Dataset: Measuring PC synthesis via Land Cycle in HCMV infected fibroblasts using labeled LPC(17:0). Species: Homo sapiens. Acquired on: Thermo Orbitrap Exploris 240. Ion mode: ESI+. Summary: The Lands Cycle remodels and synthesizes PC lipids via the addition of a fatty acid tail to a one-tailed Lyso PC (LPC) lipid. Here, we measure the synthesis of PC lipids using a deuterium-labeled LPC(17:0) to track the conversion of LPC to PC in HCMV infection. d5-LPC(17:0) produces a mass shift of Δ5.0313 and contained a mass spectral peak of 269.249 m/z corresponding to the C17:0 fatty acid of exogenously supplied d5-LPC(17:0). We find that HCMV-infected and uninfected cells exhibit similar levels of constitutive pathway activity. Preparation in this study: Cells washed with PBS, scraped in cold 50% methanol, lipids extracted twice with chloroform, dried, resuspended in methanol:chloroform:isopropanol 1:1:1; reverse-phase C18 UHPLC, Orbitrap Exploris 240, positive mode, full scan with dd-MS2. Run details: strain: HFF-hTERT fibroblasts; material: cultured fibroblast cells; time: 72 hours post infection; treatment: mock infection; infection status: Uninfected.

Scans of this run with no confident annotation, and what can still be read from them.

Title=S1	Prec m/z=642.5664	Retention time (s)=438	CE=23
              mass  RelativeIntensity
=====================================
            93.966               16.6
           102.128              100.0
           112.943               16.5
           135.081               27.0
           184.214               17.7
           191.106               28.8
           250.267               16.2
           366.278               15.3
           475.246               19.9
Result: Composition C38H76NO6+; not identified further. Likely class: Glycerolipids. This scan alone may not settle the call.
Peak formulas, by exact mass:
  m/z 135.081 C9H11O+
  m/z 191.106 C12H15O2+

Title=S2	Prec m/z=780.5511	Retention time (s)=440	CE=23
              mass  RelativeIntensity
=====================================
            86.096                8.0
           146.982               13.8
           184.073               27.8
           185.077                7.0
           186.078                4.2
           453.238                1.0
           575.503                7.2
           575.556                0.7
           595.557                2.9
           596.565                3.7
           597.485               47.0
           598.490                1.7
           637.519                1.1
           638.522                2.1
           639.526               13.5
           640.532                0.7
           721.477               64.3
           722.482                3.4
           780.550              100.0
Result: Best ion formula, uncertain: C42H80NNaO8P+. Likely class: Glycerophospholipids.
Peak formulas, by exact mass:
  m/z 86.096 C5H12N+
  m/z 146.982 C2H5NaO4P+
  m/z 575.503 C37H67O4+
  m/z 721.477 C39H71NaO8P+
  m/z 780.550 C42H80NNaO8P+ (precursor)

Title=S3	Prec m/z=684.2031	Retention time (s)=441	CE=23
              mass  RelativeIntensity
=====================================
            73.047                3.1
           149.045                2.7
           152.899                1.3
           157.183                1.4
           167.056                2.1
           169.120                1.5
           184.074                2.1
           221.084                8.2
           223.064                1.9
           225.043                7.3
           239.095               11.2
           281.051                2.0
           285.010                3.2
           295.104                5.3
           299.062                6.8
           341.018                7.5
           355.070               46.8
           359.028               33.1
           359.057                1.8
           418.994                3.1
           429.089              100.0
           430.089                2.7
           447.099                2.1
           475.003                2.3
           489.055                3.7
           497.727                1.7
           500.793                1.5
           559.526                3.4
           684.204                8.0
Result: Likely siloxane background ion.

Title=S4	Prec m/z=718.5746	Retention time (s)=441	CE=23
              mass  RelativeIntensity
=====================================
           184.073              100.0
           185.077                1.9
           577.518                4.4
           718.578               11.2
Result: Likely the lipid PC O-32:1 (C40H80NO7P, [M+H]+).
Peak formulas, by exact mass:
  m/z 184.073 C5H15NO4P+
  m/z 577.518 C37H69O4+
  m/z 718.578 C40H81NO7P+ (precursor)

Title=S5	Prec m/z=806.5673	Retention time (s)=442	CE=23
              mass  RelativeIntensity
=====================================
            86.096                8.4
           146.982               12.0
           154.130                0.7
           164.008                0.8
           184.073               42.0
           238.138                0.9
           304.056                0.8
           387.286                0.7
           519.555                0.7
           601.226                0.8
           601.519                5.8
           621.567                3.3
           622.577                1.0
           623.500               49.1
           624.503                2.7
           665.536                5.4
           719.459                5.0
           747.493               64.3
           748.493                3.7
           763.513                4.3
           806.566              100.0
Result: Likely the lipid PC 36:3 (C44H82NO8P, [M+Na]+).
Peak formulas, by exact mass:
  m/z 86.096 C5H12N+
  m/z 146.982 C2H5NaO4P+
  m/z 601.519 C39H69O4+
  m/z 747.493 C41H73NaO8P+
  m/z 806.566 C44H82NNaO8P+ (precursor)

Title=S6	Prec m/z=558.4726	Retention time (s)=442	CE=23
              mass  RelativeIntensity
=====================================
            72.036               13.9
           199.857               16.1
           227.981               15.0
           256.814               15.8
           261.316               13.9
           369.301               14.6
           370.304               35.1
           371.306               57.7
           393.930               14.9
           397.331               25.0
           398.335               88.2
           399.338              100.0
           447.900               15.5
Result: Best ion formula, uncertain: C32H64NO6+. Much of the strong signal is not assigned to this ion.

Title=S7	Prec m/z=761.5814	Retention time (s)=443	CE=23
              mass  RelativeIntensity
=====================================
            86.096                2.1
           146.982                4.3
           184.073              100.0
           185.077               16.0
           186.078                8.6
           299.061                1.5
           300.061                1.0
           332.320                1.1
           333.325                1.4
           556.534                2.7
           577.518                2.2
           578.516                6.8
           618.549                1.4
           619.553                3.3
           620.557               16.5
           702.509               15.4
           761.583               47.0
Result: Best ion formula, uncertain: C41H82N2O8P+. This ion alone may not settle the call.
Peak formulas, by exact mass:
  m/z 184.073 C5H15NO4P+
  m/z 761.583 C41H82N2O8P+ (precursor)

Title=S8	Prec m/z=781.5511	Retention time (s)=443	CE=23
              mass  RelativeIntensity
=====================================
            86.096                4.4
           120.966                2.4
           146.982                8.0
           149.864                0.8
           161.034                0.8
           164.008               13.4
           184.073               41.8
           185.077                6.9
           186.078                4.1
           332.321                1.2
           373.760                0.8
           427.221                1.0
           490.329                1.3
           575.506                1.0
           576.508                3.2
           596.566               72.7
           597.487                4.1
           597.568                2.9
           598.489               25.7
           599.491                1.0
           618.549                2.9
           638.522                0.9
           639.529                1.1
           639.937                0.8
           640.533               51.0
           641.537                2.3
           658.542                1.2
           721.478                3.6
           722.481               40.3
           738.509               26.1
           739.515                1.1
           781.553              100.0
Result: Losses from the precursor: C2H8NO4P to 640.533.

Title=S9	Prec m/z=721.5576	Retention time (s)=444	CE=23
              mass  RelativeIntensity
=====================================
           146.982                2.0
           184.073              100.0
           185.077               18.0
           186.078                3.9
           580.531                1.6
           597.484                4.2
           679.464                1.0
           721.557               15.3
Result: Likely the lipid PC 31:0 (C39H78NO8P, [M+H]+). The selected precursor is its M+1 isotope peak. The spectrum may be mixed.

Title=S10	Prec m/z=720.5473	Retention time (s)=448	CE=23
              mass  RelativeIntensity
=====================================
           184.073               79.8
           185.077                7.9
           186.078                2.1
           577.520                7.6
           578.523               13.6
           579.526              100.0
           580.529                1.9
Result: Best ion formula, uncertain: C39H77NO8P+. The selected precursor is its M+2 isotope peak.

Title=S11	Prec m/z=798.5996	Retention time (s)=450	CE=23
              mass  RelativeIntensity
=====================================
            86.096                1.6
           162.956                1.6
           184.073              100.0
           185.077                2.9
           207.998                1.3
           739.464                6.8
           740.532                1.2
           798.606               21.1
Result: Best ion formula, uncertain: C45H85NO8P+. Likely class: Glycerophospholipids.
Peak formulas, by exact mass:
  m/z 184.073 C5H15NO4P+
  m/z 798.606 C45H85NO8P+ (precursor)

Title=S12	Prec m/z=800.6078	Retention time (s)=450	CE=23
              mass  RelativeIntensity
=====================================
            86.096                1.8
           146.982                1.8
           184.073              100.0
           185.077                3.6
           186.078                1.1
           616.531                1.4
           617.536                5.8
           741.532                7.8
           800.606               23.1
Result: Best ion formula, uncertain: C45H85NO8P+.

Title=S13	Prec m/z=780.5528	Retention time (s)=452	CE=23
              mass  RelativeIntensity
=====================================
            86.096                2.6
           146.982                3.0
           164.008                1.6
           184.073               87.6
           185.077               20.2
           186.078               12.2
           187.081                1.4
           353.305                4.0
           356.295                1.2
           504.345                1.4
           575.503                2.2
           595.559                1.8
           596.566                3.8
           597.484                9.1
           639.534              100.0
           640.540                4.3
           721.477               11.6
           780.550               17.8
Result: Best ion formula, uncertain: C42H80NNaO8P+. Likely class: Glycerophospholipids. This ion alone may not settle the call.
Peak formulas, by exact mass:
  m/z 353.305 C22H41O3+
  m/z 721.477 C39H71NaO8P+
  m/z 780.550 C42H80NNaO8P+ (precursor)

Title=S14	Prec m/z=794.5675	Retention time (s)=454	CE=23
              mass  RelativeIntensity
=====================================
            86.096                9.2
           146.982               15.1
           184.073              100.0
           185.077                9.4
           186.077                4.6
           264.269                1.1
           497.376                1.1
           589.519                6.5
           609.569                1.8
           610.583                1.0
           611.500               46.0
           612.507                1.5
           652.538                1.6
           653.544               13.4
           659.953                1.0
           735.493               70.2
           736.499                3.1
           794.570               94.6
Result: Best ion formula, uncertain: C43H82NNaO8P+.
Peak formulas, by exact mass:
  m/z 86.096 C5H12N+
  m/z 146.982 C2H5NaO4P+
  m/z 589.519 C38H69O4+
  m/z 735.493 C40H73NaO8P+
  m/z 794.570 C43H82NNaO8P+ (precursor)

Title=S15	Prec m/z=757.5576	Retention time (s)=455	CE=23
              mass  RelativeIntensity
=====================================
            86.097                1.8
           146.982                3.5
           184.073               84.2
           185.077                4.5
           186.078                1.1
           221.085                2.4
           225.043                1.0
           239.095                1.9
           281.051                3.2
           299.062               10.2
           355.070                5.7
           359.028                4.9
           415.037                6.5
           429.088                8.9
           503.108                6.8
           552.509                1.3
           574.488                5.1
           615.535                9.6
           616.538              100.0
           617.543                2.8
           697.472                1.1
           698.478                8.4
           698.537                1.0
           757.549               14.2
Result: Composition C42H79NO8P+; not identified further. The selected precursor is its M+1 isotope peak.

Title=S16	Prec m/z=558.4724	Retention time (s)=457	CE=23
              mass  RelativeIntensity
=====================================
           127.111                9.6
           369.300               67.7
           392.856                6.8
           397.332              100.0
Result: Ion C32H64NO6+, likely [M+NH4]+ of C32H60O6; structure open. Likely class: Glycerolipids.
Peak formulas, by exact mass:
  m/z 127.111 C8H15O+
  m/z 369.300 C22H41O4+
  m/z 397.332 C24H45O4+
